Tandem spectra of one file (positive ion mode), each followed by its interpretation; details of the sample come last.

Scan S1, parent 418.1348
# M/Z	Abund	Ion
85.0289	2438	C4H5O2+
104.1075	2723
245.0813	3112	C14H13O4+
263.0922	2674	C14H15O5+
273.0761	3017	C15H13O5+
273.1126	2957	C16H17O4+
291.0861	3582
301.1076	2851
309.0979	3050	C15H17O7+
319.0812	7566	C16H15O7+ (CH9NO4 lost)
319.1176	4982
323.0768	2370	C15H15O8+ (C2H9NO3 lost)
337.0919	10000	C16H17O8+ (CH7NO3 lost)
337.1270	3951
347.0751	4053
347.1132	5716
355.1025	5216	C16H19O9+ (CH5NO2 lost)
365.0844	9991
365.1279	5698
383.0922	9187
383.1350	5428
401.1014	2880
Result: Ion formula probably C17H24NO11+. Confidence 0.85. Elutes at 43 s.

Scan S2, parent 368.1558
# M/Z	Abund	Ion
83.0498	919	C5H7O+
84.0451	1547	C4H6NO+
85.0291	527	C4H5O2+
96.0449	863	C5H6NO+
97.0289	922	C5H5O2+
98.0605	1261	C5H8NO+
110.0605	520	C6H8NO+
111.0442	1260	C6H7O2+
126.0552	5391	C6H8NO2+
128.0708	706	C6H10NO2+
138.0551	10000	C7H8NO2+
144.0657	3901	C6H10NO3+
168.0656	2922	C8H10NO3+
170.0812	1188	C8H12NO3+
174.1129	484	C8H16NO3+
186.0764	3884	C8H12NO4+
188.0924	640	C8H14NO4+
204.0868	4783	C8H14NO5+
290.1249	597	C12H20NO7+ (C2H6O3 lost)
332.1332	539
333.1035	600
351.1101	851
Result: Tentatively CC(=O)NC1C(OC2OC(C)C(O)C(O)C2O)OC(CO)C(O)C1O or a related isomer (C14H25NO10, [M+H]+). Confidence 0.50. Elutes at 44 s.

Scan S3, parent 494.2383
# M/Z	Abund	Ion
81.0706	2979	C6H9+
83.0497	2437	C5H7O+
95.0495	3035	C6H7O+
95.0862	2659	C7H11+
105.0702	2416	C8H9+
107.0858	3958	C8H11+
109.0651	3213	C7H9O+
119.0858	3210	C9H11+
121.1016	2747	C9H13+
123.0807	2930	C8H11O+
133.1015	2856
159.1171	2433	C12H15+
161.0956	3467
173.0966	2482	C12H13O+
175.1120	2363	C12H15O+
199.1119	2439	C14H15O+
395.1837	3804
413.1973	5020	C24H29O6+ (CH7NO3 lost)
431.2144	4241
441.1859	5991
459.2001	10000
477.2139	5845	C25H33O9+ (NH3 lost)
Result: Likely formula C25H32O9 ([M+NH4]+, ion C25H36NO9+). Confidence 0.95. Elutes at 419 s.

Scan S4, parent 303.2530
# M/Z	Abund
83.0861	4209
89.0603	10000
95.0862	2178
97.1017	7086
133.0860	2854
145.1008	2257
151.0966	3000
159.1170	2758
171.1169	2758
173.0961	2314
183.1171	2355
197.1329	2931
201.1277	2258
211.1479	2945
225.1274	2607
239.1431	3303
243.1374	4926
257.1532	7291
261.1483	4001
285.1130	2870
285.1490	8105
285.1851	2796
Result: Ion formula C17H35O4+; adduct and structure open. Another ion of the same compound would help confirm this. Elutes at 493 s.

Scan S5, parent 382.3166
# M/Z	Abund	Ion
83.0862	2842	C6H11+
89.0603	10000	C4H9O2+
97.1017	5581	C7H13+
111.1174	1270	C8H15+
119.0860	1198	C9H11+
133.0862	5005
151.0965	1065	C6H15O4+
177.1121	1312	C8H17O4+
195.1228	7637	C8H19O5+
259.1690	1091
287.1645	1824
301.1804	2656
305.1756	1105
319.1537	1235
319.1906	2339
329.1745	2681
333.1706	1420
347.1481	1219
347.1859	5317
347.2793	6289	C19H39O5+ (H2O + NH3 lost)
365.1578	1334
365.1961	3318
Result: Likely formula C19H40O6 ([M+NH4]+, ion C19H44NO6+). Confidence 0.94. Elutes at 500 s.
Structure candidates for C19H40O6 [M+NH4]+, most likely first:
- CCCCCCCCCC(O)COCCOCCOCCOCCO, p=14%
- OCCCCCCCCCCCOCCOCCOCCOCCO (in silico), p=4%
- none of these, p=82%

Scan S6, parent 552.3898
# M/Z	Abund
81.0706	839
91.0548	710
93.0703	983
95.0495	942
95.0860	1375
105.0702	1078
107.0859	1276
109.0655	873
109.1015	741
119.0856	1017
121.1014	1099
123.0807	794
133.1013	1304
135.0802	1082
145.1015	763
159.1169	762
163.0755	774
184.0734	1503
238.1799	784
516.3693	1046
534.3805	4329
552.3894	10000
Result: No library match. No confident formula. Precursor loses H2O to 534.3805, 2 H2O to 516.3693. By mass alone: 159.1169 C12H15+, 123.0807 C8H11O+, 121.1014 C9H13+, 119.0856 C9H11+, 109.1015 C8H13+, 109.0655 C7H9O+, 107.0859 C8H11+, 105.0702 C8H9+, 95.0860 C7H11+, 95.0495 C6H7O+, 93.0703 C7H9+, 91.0548 C7H7+, 81.0706 C6H9+. Elutes at 521 s.

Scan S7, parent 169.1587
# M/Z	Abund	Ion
79.0547	203
81.0705	1233	C6H9+ (C5H12O lost)
83.0861	219
85.0653	858	C5H9O+ (C6H12 lost)
85.1018	6753	C6H13+ (C5H8O lost)
86.9562	345
86.9643	226
95.0860	2600	C7H11+ (C4H10O lost)
99.0807	338	C6H11O+ (C5H10 lost)
109.0650	504
109.1015	816	C8H13+ (C3H8O lost)
113.0964	4133	C7H13O+ (C4H8 lost)
123.0804	451
123.1169	759	C9H15+ (C2H6O lost)
124.1123	2800
125.1076	2839
126.1277	892
139.1229	244
140.1309	649
151.0750	237
167.1540	217
169.1585	10000	C11H21O+ (precursor)
Result: Likely formula C11H20O ([M+H]+, ion C11H21O+). Confidence 0.89. Elutes at 526 s.

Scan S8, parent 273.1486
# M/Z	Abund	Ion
105.0701	1691	C8H9+
133.1013	1910
143.0858	1843	C11H11+
145.1017	2073
157.1010	2769
159.1170	1549	C12H15+
171.0804	1531	C12H11O+
171.1169	2629	C13H15+
173.0967	1527	C12H13O+
185.1328	2321	C14H17+ (C3H4O3 lost)
187.1120	1829	C13H15O+ (C4H6O2 lost)
199.1113	1887
199.1481	1555	C15H19+ (C2H2O3 lost)
201.1275	2236	C14H17O+ (C3H4O2 lost)
213.1277	3582	C15H17O+ (C2H4O2 lost)
215.1425	1791
227.1433	3486	C16H19O+ (CH2O2 lost)
231.1388	1904	C15H19O2+ (C2H2O lost)
255.1380	4202	C17H19O2+ (H2O lost)
255.1752	2126
255.2514	8311
273.1490	10000	C17H21O3+ (precursor)
Result: Ion formula C17H21O3+; adduct and structure open. Confidence 0.99. Elutes at 540 s.

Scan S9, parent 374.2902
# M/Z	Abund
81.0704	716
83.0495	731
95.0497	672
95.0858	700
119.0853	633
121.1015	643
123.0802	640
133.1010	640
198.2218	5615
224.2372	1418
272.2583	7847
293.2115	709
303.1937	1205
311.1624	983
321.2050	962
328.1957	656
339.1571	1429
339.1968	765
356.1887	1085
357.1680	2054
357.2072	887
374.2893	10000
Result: Ion formula probably C20H40NO5+. Elutes at 542 s.

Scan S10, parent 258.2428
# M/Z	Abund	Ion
76.0762	128
86.0970	161	C5H12N+
90.0555	1071	C3H8NO2+
93.0703	106
107.0858	114
109.0649	189	C7H9O+
119.0857	161	C9H11+
120.0536	108
121.1020	124
131.0857	140
133.1014	131
135.1167	109
148.1201	117
198.2218	3296	C13H28N+ (C2H4O2 lost)
200.1161	124
212.1503	128
213.1627	113
216.1454	148
223.1693	207
226.1797	184
241.1010	156
258.2430	10000	C15H32NO2+ (precursor)
Result: Likely formula C15H31NO2 ([M+H]+, ion C15H32NO2+). Likely class: Carboxylic acids and derivatives. Confidence 0.90. Elutes at 560 s.
Structure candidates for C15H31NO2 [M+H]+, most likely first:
- 3-(dodecylamino)propanoic acid, CCCCCCCCCCCCNCCC(=O)O, p=51%
- none of these, p=49%

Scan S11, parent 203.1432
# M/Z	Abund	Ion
95.0860	384
105.0702	681	C8H9+ (C6H10O lost)
119.0859	1139	C9H11+ (C5H8O lost)
121.1015	386
133.1015	742
142.0779	302
143.0857	386
145.1011	331
147.0807	775	C10H11O+ (C4H8 lost)
147.1170	323
157.1012	879
159.1169	599	C12H15+ (C2H4O lost)
160.0881	340
161.0961	10000	C11H13O+ (C3H6 lost)
161.1322	337
175.1117	916	C12H15O+ (C2H4 lost)
185.0963	884
185.1319	433
203.1431	4538	C14H19O+ (precursor)
Result: Ion formula C14H19O+; adduct and structure open. This scan alone may not settle the call. Confidence 0.98. Elutes at 574 s.

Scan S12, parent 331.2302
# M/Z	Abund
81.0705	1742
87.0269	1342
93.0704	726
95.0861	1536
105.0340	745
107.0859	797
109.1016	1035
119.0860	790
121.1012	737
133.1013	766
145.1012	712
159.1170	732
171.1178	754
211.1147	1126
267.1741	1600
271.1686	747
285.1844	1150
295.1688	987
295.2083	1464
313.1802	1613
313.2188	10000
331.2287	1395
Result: Ion formula probably C18H35O3S+. This scan alone may not settle the call. Elutes at 589 s.

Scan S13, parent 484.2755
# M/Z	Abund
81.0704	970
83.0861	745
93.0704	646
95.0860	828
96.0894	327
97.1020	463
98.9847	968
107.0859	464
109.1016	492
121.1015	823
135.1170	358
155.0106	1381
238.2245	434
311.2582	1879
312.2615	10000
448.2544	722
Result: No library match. No confident formula. By mass alone: 121.1015 C9H13+, 95.0860 C7H11+, 93.0704 C7H9+, 83.0861 C6H11+, 81.0704 C6H9+. Elutes at 605 s.

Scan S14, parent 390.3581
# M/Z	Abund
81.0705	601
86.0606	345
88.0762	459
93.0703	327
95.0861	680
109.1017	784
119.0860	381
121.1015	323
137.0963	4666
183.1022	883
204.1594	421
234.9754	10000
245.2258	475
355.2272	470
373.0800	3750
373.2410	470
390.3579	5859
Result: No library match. No confident formula. By mass alone: 137.0963 C9H13O+, 109.1017 C8H13+, 95.0861 C7H11+, 81.0705 C6H9+. Elutes at 607 s.

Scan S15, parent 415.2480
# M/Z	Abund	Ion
81.0705	629	C6H9+
93.0704	531	C7H9+
95.0862	731	C7H11+
105.0703	495	C8H9+
107.0860	472	C8H11+
109.1016	471	C8H13+
119.0859	945	C9H11+
121.1013	557	C9H13+
133.1014	952
145.1014	573
147.1168	479	C11H15+
171.1177	503	C13H15+
189.1273	509	C13H17O+
241.1583	426
269.1536	746	C18H21O2+
285.1837	477
333.2211	512
351.2327	569	C24H31O2+ (CH2O2 + H2O lost)
361.2163	565	C25H29O2+ (3 H2O lost)
379.2264	1226
397.2359	1697
415.2489	10000	C25H35O5+ (precursor)
Result: Ion formula C25H35O5+; adduct and structure open. Confidence 1.00. Elutes at 626 s.

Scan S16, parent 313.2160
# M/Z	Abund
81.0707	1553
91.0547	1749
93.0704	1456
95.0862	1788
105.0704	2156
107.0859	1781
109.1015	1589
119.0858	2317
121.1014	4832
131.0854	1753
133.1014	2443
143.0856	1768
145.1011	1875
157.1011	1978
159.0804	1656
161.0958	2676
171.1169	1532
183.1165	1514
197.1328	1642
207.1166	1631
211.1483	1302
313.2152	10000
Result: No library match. No confident formula. By mass alone: 171.1169 C13H15+, 143.0856 C11H11+, 131.0854 C10H11+, 121.1014 C9H13+, 119.0858 C9H11+, 109.1015 C8H13+, 107.0859 C8H11+, 105.0704 C8H9+, 95.0862 C7H11+, 93.0704 C7H9+, 91.0547 C7H7+, 81.0707 C6H9+. Elutes at 645 s.

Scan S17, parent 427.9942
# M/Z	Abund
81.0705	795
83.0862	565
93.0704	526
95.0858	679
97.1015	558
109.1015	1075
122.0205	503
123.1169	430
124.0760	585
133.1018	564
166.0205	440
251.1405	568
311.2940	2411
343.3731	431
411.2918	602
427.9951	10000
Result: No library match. No confident formula. By mass alone: 124.0760 C7H10NO+, 123.1169 C9H15+, 109.1015 C8H13+, 97.1015 C7H13+, 95.0858 C7H11+, 93.0704 C7H9+, 83.0862 C6H11+, 81.0705 C6H9+. Elutes at 664 s.

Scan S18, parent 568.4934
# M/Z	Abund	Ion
81.0705	431	C6H9+
83.0861	566	C6H11+
89.0603	1385
90.0555	10000	C3H8NO2+
95.0862	454	C7H11+
97.1018	649	C7H13+
111.1174	341
121.1015	534	C9H13+
133.0865	694
135.1167	380
219.2112	514	C16H27+
237.2214	1201	C16H29O+
266.2473	329
312.2521	363
326.2693	4111	C19H36NO3+
344.2801	1713	C19H38NO4+
Result: Likely formula C34H65NO5 ([M+H]+, ion C34H66NO5+). Likely class: Carboxylic acids and derivatives. Confidence 0.99. Elutes at 707 s.
Structure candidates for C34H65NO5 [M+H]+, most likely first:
- COC(=O)CNC(=O)CC(CCCCCCCCCCC(C)C)OC(=O)CCCCCCCCCCCC(C)C (in silico), p=8%
- CCCCCCCCCCCCCC(CC(=O)NCC(=O)OC)OC(=O)CCCCCCCCCCCC(C)C (in silico), p=7%
- none of these, p=85%

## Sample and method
Source given for the study: environmental samples
Acquired on: Q Exactive
Study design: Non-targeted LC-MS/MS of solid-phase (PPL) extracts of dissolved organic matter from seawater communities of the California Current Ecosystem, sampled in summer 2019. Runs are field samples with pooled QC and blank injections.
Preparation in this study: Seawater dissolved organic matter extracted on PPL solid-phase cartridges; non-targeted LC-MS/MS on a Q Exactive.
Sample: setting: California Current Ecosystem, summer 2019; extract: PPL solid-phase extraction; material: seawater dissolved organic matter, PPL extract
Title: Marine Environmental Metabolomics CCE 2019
